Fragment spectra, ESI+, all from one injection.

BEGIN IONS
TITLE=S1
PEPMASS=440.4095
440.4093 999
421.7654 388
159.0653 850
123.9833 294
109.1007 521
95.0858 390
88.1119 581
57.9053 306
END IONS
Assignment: Tentative composition C27H54NO3+. Another ion of the same compound would help confirm this. The spectrum may be mixed. Retention 248 s. Energy setting: 30.

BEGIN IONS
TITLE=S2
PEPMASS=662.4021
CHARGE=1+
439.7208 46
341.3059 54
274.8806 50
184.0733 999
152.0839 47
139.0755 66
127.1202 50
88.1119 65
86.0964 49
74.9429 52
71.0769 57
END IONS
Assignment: Fragments: 184.0733 C5H15NO4P+, 139.0755 C8H11O2+, 88.1119 C5H14N+, 86.0964 C5H12N+. Tentative composition C33H61NO10P+. Retention 249 s. Energy setting: 30.

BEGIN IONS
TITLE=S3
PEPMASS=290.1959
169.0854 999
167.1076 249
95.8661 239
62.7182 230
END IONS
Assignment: Tentative composition C14H28NO5+. This scan alone may not settle the call. Some main peaks are unassigned, so the spectrum may be mixed. The spectrum may be mixed. Retention 249 s. Energy setting: 30.

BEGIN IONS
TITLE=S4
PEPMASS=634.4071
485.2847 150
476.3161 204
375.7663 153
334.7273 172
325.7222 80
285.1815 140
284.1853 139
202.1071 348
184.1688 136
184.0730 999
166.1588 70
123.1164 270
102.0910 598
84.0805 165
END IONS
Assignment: Likely formula C32H60NO9P ([M+H]+, ion C32H61NO9P+). Likely class: Glycerophospholipids. This scan alone may not settle the call. The spectrum may be mixed. Retention 247 s. Energy setting: 30.

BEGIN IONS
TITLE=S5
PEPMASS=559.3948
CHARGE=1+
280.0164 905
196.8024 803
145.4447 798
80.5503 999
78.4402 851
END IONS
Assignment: Tentative composition C29H55N2O8+. Another ion of the same compound would help confirm this. Some main peaks are unassigned, so the spectrum may be mixed. Retention 248 s. Energy setting: 30.

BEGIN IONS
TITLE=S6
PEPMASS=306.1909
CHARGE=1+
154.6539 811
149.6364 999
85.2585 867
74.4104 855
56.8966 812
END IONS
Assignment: Tentative composition C14H28NO6+. This scan alone may not settle the call. Some main peaks are unassigned, so the spectrum may be mixed. Retention 247 s. Energy setting: 30.

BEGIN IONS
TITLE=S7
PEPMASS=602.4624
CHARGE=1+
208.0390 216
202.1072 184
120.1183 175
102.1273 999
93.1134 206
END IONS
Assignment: Formula candidates: C33H64NO8+ 0.75. Assuming C33H64NO8+: assigned ions: 202.1072 C9H16NO4+, 102.1273 C6H16N+. Retention 248 s. Energy setting: 30.

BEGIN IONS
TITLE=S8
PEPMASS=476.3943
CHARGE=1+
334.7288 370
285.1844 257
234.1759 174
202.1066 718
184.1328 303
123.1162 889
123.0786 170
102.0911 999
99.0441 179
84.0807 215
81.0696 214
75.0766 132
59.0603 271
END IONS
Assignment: Formula candidates: C26H54NO6+ 0.84. Assuming C26H54NO6+: main product ions: 202.1066 C9H16NO4+, 184.1328 C10H18NO2+, 123.1162 C9H15+, 81.0696 C6H9+. The spectrum may be mixed. Retention 247 s. Energy setting: 30.

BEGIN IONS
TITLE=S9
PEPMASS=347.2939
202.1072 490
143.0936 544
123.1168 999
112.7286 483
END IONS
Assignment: Ion formula C23H39O2+; adduct and structure open. This scan alone may not settle the call. Some main peaks are unassigned, so the spectrum may be mixed. The spectrum may be mixed. Retention 247 s. Energy setting: 30.

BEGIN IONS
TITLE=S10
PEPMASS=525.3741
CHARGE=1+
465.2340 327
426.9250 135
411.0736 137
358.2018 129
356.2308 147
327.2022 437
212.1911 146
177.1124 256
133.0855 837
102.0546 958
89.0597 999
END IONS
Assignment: Ion formula C26H55NO7P+; adduct and structure open. Likely class: Glycerophospholipids. The selected precursor is its M+1 isotope peak. The spectrum may be mixed. Retention 247 s. Energy setting: 30.

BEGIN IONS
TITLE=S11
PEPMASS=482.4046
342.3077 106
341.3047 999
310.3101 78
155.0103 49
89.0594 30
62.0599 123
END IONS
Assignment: Ion formula C25H56NO7+; adduct and structure open. This scan alone may not settle the call. Some main peaks are unassigned, so the spectrum may be mixed. The spectrum may be mixed. Retention 247 s. Energy setting: 30.

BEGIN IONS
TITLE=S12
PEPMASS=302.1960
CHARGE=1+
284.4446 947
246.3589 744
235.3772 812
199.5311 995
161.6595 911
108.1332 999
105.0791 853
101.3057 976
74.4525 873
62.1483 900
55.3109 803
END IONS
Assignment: Ion formula C15H28NO5+; adduct and structure open. This scan alone may not settle the call. Some main peaks are unassigned, so the spectrum may be mixed. Retention 247 s. Energy setting: 30.

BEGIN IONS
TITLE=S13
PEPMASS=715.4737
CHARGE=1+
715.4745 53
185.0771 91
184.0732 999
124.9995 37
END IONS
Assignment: Tentative composition C38H69NO9P+. The selected precursor is its M+1 isotope peak. Retention 247 s. Energy setting: 30.

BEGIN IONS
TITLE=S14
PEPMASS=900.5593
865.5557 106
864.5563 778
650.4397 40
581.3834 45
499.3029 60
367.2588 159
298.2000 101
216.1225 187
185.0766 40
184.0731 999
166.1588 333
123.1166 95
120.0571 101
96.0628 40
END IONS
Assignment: Fragments with one fitting formula: 166.1588 C11H20N+, 123.1166 C9H15+. The spectrum may be mixed. Retention 248 s. Energy setting: 30.

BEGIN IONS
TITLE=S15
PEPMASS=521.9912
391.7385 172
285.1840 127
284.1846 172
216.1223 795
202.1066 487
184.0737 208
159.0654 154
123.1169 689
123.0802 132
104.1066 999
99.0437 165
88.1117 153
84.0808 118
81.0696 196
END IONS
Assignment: Fragments with one fitting formula: 123.1169 C9H15+, 123.0802 C8H11O+, 104.1066 C5H14NO+, 99.0437 C5H7O2+, 88.1117 C5H14N+, 84.0808 C5H10N+, 81.0696 C6H9+. Often a marker: 104.1066 (choline); isomers are possible. The spectrum may be mixed. Retention 248 s. Energy setting: 30.

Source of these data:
Source: Caenorhabditis elegans
MS platform: Thermo Orbitrap ID-X Tribrid
Genotype: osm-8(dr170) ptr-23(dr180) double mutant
Method: positive mode lipidomics, C18
Material: whole worms (day 1 adults)
Time: day 1 adult
Medium: NGM plates with OP50, 51 mM NaCl
Run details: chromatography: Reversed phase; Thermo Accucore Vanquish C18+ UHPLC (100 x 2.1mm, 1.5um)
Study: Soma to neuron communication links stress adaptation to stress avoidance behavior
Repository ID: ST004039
